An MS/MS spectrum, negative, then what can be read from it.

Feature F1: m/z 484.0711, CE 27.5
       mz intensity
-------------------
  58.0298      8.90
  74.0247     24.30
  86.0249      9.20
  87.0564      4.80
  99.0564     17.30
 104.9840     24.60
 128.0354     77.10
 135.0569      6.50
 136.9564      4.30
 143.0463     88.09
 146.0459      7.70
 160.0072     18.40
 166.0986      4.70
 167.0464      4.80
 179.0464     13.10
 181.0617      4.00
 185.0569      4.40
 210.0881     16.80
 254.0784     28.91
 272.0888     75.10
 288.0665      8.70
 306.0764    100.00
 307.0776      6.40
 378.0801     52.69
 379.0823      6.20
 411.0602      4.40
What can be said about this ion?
Low-mass fragments fit 146.0459 C5H8NO4-, 143.0463 C5H7N2O3-, 128.0354 C5H6NO3-, 99.0564 C4H7N2O-, 86.0249 C3H4NO2-, 74.0247 C2H4NO2-, 58.0298 C2H4NO-. Possible markers: 74.0247 (glycinate).

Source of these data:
Source given for the study: Allium macrostemon
Mass spectrometer: Q Exactive
Dataset: Reference metabolome of Allium macrostemon, several tissues, redundant spectra removed
